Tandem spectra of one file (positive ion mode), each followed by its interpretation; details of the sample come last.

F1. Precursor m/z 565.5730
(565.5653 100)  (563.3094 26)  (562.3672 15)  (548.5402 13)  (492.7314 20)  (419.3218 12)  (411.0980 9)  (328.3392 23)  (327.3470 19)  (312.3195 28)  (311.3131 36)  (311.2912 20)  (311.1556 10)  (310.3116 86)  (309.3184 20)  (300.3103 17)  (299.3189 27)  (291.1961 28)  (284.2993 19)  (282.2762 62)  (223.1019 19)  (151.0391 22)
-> Composition C36H73N2O2+; not identified further. This scan alone may not settle the call. Much of the strong signal is not assigned to this ion. Elutes at 503 s.

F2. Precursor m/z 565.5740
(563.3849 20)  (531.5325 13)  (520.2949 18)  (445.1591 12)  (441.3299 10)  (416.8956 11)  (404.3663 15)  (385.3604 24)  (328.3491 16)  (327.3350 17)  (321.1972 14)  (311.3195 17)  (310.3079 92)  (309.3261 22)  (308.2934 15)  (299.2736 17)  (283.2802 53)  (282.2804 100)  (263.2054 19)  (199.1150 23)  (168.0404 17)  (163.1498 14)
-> Composition C36H73N2O2+; not identified further. This scan alone may not settle the call. Elutes at 504 s.

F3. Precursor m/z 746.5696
(746.5677 38) [precursor]  (744.6130 8)  (743.6292 3)  (743.5085 4)  (742.5132 3)  (627.4752 3)  (605.5478 4)  (602.5181 6) [C38H68NO4+ loss of C3H13O4P]  (580.4475 4)  (489.1875 6)  (387.3012 4)  (383.3342 8) [C27H43O+]  (361.1630 4)  (223.0964 4) [C12H15O4+]  (187.1477 4)  (185.0774 4)  (184.0722 100) [C5H15NO4P+]  (174.1158 5)  (161.0891 6)  (151.0723 5)  (104.1082 7) [C5H14NO+]  (101.0760 8)
-> C41H81NO8P+; most likely C41H80NO8P as [M+H]+. No structure assigned. Likely class: Glycerophospholipids. Elutes at 507 s.

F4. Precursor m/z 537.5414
(537.5369 94) [precursor]  (480.4149 4)  (479.3378 2)  (423.2094 5)  (419.2059 7)  (413.9444 4)  (372.0973 7)  (367.1589 5)  (325.1017 4)  (310.3125 4) [C20H40NO+]  (300.3125 5)  (299.3061 25) [C18H39N2O+]  (284.2856 2)  (283.2788 28) [C17H35N2O+]  (282.2801 100) [C18H36NO+]  (282.2403 5)  (281.2924 38)  (211.1354 2)  (195.1355 7)  (191.8044 2)  (137.1001 4)  (117.0397 6)
-> [M+H]+ of C34H68N2O2; a weak lead is N-[2-(hexadecanoylamino)ethyl]hexadecanamide, CCCCCCCCCCCCCCCC(=O)NCCNC(=O)CCCCCCCCCCCCCCC or something close to it. Likely class: Fatty Acyls. This scan alone may not settle the call. Elutes at 509 s.
Candidates for C34H68N2O2 [M+H]+, with the chance of each: N-[2-(hexadecanoylamino)ethyl]hexadecanamide, CCCCCCCCCCCCCCCC(=O)NCCNC(=O)CCCCCCCCCCCCCCC 0.53; something else 0.47

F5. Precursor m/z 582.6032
(540.5304 7)  (539.5546 14) [C34H71N2O2+ loss of C2H5N]  (538.5325 41) [C33H68N3O2+ loss of C3H8]  (537.5344 100) [C34H69N2O2+ loss of C2H7N]  (517.1045 7)  (497.1690 6)  (452.7318 8)  (448.2009 5)  (435.3394 5)  (327.3035 5) [C19H39N2O2+]  (321.9282 10)  (310.3378 8)  (301.3096 13) [C19H41O2+]  (299.3038 39) [C18H39N2O+]  (283.2823 21)  (282.2785 93) [C18H36NO+]  (281.2935 15) [C18H37N2+]  (263.1985 5)  (218.9828 8)  (211.0257 7)  (190.9040 7)  (129.1033 7) [C6H13N2O+]
-> [M+NH4]+ of C36H72N2O2; a weak lead is N-[2-(hexadecanoylamino)ethyl]octadecanamide, CCCCCCCCCCCCCCCCCC(=O)NCCNC(=O)CCCCCCCCCCCCCCC or something close to it. This scan alone may not settle the call. Elutes at 513 s.
Candidates for C36H72N2O2 [M+NH4]+, with the chance of each: N-[2-(hexadecanoylamino)ethyl]octadecanamide, CCCCCCCCCCCCCCCCCC(=O)NCCNC(=O)CCCCCCCCCCCCCCC 0.67; something else 0.33

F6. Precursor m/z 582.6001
(579.3140 5)  (567.4418 4)  (558.0190 4)  (539.5437 8)  (538.5447 29)  (537.5339 78) [C34H69N2O2+ loss of C2H7N]  (408.7535 4)  (383.3379 5)  (330.7441 5)  (325.3088 7) [C21H41O2+]  (299.3073 23) [C18H39N2O+]  (283.2838 31)  (282.2773 100) [C18H36NO+]  (282.2242 6)  (281.3261 6)  (281.2930 18)  (254.9887 4)  (215.9933 4)  (193.0890 5)  (181.0880 5)  (177.0850 6)  (149.0757 5)
-> [M+NH4]+ of C36H72N2O2; a weak lead is N-[2-(hexadecanoylamino)ethyl]octadecanamide, CCCCCCCCCCCCCCCCCC(=O)NCCNC(=O)CCCCCCCCCCCCCCC or something close to it. Elutes at 513 s.
Candidates for C36H72N2O2 [M+NH4]+, with the chance of each: N-[2-(hexadecanoylamino)ethyl]octadecanamide, CCCCCCCCCCCCCCCCCC(=O)NCCNC(=O)CCCCCCCCCCCCCCC 0.67; something else 0.33

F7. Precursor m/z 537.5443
(476.4014 1)  (471.0819 1)  (413.1799 1)  (310.3227 2)  (301.3164 1)  (300.3090 7)  (299.3049 20) [C18H39N2O+]  (284.3553 1)  (284.2836 1)  (283.2828 17)  (282.2791 100) [C18H36NO+]  (281.8904 1)  (281.2947 14) [C18H37N2+]  (230.1060 1)
-> [M+H]+ of C34H68N2O2; a weak lead is N-[2-(hexadecanoylamino)ethyl]hexadecanamide, CCCCCCCCCCCCCCCC(=O)NCCNC(=O)CCCCCCCCCCCCCCC or something close to it. Likely class: Fatty Acyls. Elutes at 518 s.
Candidates for C34H68N2O2 [M+H]+, with the chance of each: N-[2-(hexadecanoylamino)ethyl]hexadecanamide, CCCCCCCCCCCCCCCC(=O)NCCNC(=O)CCCCCCCCCCCCCCC 0.68; something else 0.32

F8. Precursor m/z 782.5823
(782.5711 36) [precursor]  (780.5531 2)  (738.5082 2)  (727.5773 2)  (723.5066 6) [C41H72O8P+ loss of C3H9N]  (721.4642 3)  (641.5155 2)  (619.5473 3)  (600.5020 3)  (596.5650 4)  (589.5261 3)  (577.5222 3)  (419.2681 4)  (413.1952 5)  (383.3393 3)  (361.1704 4)  (360.0269 2)  (238.1084 2)  (225.0658 2)  (185.0761 7)  (184.0743 100) [C5H15NO4P+]  (146.9810 7)
-> Best ion formula, uncertain: C44H81NO8P+. Likely class: Glycerophospholipids. Elutes at 519 s.

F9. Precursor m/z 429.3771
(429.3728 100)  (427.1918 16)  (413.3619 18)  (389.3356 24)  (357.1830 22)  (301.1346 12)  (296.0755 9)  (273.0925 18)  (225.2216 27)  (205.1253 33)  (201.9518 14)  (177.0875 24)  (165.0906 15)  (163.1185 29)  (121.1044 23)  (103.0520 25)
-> Best ion formula, uncertain: C29H49O2+. This scan alone may not settle the call. Much of the strong signal is not assigned to this ion. Elutes at 524 s.

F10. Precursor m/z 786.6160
(784.6575 5)  (784.5942 7)  (784.5656 7)  (784.4440 3)  (783.5791 13)  (783.5076 4)  (619.5976 3)  (586.4094 3)  (538.3455 3)  (495.2873 3)  (341.1788 3)  (296.2499 4)  (284.0745 3)  (232.1904 3)  (219.2153 4)  (191.1329 3)  (186.0676 4)  (185.0749 4)  (184.1644 4)  (184.0743 100) [C5H15NO4P+]  (166.0641 3)  (158.1311 3)
-> Best ion formula, uncertain: C44H85NO8P+. Likely class: Glycerophospholipids. This scan alone may not settle the call. Elutes at 528 s.

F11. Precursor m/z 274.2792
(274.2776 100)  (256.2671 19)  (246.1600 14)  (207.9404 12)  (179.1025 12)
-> Best ion formula, uncertain: C16H36NO2+. This scan alone may not settle the call. Elutes at 530 s.

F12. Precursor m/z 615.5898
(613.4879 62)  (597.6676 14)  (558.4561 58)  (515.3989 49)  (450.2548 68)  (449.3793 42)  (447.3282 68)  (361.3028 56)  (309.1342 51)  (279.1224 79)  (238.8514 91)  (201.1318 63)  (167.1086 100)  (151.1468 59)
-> Composition C38H76N2NaO2+; not identified further. Another ion of the same compound would help confirm this. Elutes at 531 s.

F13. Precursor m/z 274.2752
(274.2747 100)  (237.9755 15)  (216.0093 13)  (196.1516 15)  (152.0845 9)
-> Best ion formula, uncertain: C16H36NO2+. This scan alone may not settle the call. Elutes at 534 s.

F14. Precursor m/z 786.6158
(784.5863 25)  (784.0143 8)  (783.6541 9)  (783.1589 8)  (782.5368 5)  (769.7034 5)  (739.5858 4)  (728.5810 5)  (724.5039 4)  (601.3778 5)  (557.3025 5)  (456.2035 5)  (455.2284 5)  (369.3626 6)  (369.1816 6)  (366.3307 6)  (358.9136 6)  (355.0817 4)  (325.1659 6)  (185.0789 14)  (184.0739 100) [C5H15NO4P+]  (105.0766 8)
-> Best ion formula, uncertain: C44H85NO8P+. This scan alone may not settle the call. Elutes at 534 s.

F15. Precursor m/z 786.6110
(786.6057 31) [precursor]  (784.5776 17)  (783.7058 4)  (783.6067 13)  (783.5688 13)  (783.0483 7)  (782.5195 6)  (687.0154 4)  (659.4120 5)  (603.1546 5)  (475.4190 5) [C31H55O3+]  (467.2247 4)  (428.2881 5)  (413.2165 5)  (369.3524 6) [C27H45+]  (367.3391 5) [C27H43+]  (267.0929 4)  (195.1006 5) [C11H15O3+]  (192.0268 6) [C2H11NO7P+]  (186.0800 6)  (184.0752 100)  (146.9826 7)
-> Best ion formula, uncertain: C44H85NO8P+. Likely class: Glycerophospholipids. Elutes at 535 s.

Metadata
Source: Homo sapiens
Instrument: maXis
Study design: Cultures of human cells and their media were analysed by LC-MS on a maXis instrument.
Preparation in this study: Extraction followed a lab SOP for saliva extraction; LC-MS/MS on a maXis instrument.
Method: maXis
Material: cell culture
Project: Human cell cultures
Tags: cell cultures, media
